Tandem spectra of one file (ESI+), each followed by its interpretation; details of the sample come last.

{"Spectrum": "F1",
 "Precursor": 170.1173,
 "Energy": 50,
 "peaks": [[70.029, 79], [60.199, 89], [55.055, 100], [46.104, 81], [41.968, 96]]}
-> Likely formula C9H15NO2 ([M+H]+, ion C9H16NO2+). Some main peaks are unassigned, so the spectrum may be mixed. Retention 738 s.

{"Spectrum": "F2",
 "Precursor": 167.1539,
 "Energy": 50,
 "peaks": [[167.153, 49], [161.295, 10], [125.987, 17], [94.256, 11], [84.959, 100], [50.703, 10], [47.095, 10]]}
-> Likely inorganic or metal-containing ion. This scan alone may not settle the call. The spectrum may be mixed. Retention 740 s.

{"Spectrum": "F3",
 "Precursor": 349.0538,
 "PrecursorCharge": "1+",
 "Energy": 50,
 "peaks": [[137.046, 100, "C5H5N4O+"], [136.594, 4], [123.069, 4], [107.328, 4], [97.029, 8, "C5H5O2+"]]}
-> [M+H]+ of C10H13N4O8P; best candidate, uncertain: Inosine-5'-monophosphate, O=c1nc[nH]c2c1ncn2C1OC(COP(=O)(O)O)C(O)C1O. Retention 738 s.
Possible structures for C10H13N4O8P [M+H]+ (probability): Inosine-5'-monophosphate, O=c1nc[nH]c2c1ncn2C1OC(COP(=O)(O)O)C(O)C1O (60%) | Inosine 2'-phosphate, O=c1nc[nH]c2c1ncn2C1OC(CO)C(O)C1OP(=O)(O)O (7%) | O=P(O)(O)OCC1OC(n2cnc3nc(O)ncc32)C(O)C1O (5%) | inosine 3'-monophosphate, O=P(O)(O)OC1C(CO)OC(n2cnc3c(O)ncnc32)C1O (5%) | other (23%)

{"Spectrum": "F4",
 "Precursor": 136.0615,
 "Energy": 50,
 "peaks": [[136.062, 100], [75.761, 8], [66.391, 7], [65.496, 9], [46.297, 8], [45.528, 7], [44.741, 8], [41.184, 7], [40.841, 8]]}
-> Best ion formula, uncertain: C5H6N5+. This scan alone may not settle the call. Retention 739 s.

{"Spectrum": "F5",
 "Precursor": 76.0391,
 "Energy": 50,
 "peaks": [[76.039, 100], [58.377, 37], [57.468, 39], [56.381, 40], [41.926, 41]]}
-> Ion formula C2H6NO2+; adduct and structure open. May be an in-source fragment. Some main peaks are unassigned, so the spectrum may be mixed. Retention 740 s.

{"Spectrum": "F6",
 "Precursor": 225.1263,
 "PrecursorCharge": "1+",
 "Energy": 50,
 "peaks": [[225.127, 67, "precursor"], [168.069, 75, "C5H14NO3S+ (loss of C3H7N)"], [154.842, 8], [132.859, 9], [58.065, 100, "C3H8N+"]]}
-> Likely formula C8H20N2O3S ([M+H]+, ion C8H21N2O3S+). Retention 741 s.

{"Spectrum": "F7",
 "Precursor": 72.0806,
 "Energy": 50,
 "peaks": [[72.081, 100, "precursor"], [58.907, 5], [57.057, 6], [55.054, 30, "C4H7+ (loss of NH3)"], [48.114, 6], [46.259, 5], [44.049, 10, "C2H6N+ (loss of C2H4)"]]}
-> Likely formula C4H9N ([M+H]+, ion C4H10N+). Retention 740 s.
Possible structures (probability): Pyrrolidine, C1CCNC1 as [M+H]+ (21%) | 1-amino-2-methylpropan-2-ol, CC(C)(O)CN as [M+H-H2O]+ (5%) | other (74%)

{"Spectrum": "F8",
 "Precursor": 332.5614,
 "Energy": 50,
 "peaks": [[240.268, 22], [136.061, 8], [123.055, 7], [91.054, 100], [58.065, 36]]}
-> Fragments with one fitting formula: 123.055 C6H7N2O+, 91.054 C7H7+, 58.065 C3H8N+. Possible markers: 91.054 (benzyl or tropylium). The spectrum may be mixed. Retention 738 s.

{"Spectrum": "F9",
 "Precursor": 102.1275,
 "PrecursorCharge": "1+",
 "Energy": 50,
 "peaks": [[102.128, 100, "precursor"], [74.096, 14, "C4H12N+ (loss of C2H4)"], [58.065, 6, "C3H8N+ (loss of C3H8)"]]}
-> Likely formula C6H15N ([M+H]+, ion C6H16N+). Retention 740 s.
Possible structures for C6H15N [M+H]+ (probability): Triethylamine, CCN(CC)CC (50%) | other (50%)

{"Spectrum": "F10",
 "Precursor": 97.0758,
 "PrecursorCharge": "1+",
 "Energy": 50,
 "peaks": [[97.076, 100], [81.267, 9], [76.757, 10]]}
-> Ion formula C5H9N2+; adduct and structure open. This scan alone may not settle the call. Retention 738 s.

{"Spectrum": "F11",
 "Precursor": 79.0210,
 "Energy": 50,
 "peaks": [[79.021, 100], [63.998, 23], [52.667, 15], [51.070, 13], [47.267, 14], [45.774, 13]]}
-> [M+H]+ of C2H6OS; best candidate, uncertain: Dimethyl sulfoxide, C[S+](C)[O-]. Retention 741 s.

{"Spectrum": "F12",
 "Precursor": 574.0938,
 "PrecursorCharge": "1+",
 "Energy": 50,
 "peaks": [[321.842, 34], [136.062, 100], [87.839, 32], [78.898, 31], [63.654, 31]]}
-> Best ion formula, uncertain: C16H26N5O14P2+. Some main peaks are unassigned, so the spectrum may be mixed. Retention 737 s.

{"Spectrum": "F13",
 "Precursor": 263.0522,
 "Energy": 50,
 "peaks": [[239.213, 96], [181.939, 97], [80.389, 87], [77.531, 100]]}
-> Best ion formula, uncertain: C6H16O9P+. This scan alone may not settle the call. Some main peaks are unassigned, so the spectrum may be mixed. Retention 738 s.

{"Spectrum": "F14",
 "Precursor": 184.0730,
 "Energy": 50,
 "peaks": [[184.074, 86, "precursor"], [125.000, 64, "C2H6O4P+ (loss of C3H9N)"], [113.107, 46], [86.097, 98, "C5H12N+ (loss of H3PO4)"], [77.902, 36], [72.081, 100, "C4H10N+"], [70.065, 42, "C4H8N+"]]}
-> Ion formula C5H15NO4P+; adduct and structure open. Class: Organic phosphoric acids and derivatives. This scan alone may not settle the call. The spectrum may be mixed. Retention 738 s.

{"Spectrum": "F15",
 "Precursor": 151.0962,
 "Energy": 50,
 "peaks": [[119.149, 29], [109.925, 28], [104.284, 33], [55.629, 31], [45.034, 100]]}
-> Likely formula C6H14O4 ([M+H]+, ion C6H15O4+). Some main peaks are unassigned, so the spectrum may be mixed. Retention 739 s.

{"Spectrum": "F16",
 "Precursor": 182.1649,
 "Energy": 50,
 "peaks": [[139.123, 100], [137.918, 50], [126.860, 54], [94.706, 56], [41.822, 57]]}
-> Likely formula C10H19N3 ([M+H]+, ion C10H20N3+). Some main peaks are unassigned, so the spectrum may be mixed. Retention 740 s.

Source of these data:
Instrument: Thermo Orbitrap Exploris 240
Run type: pooled QC
Sample: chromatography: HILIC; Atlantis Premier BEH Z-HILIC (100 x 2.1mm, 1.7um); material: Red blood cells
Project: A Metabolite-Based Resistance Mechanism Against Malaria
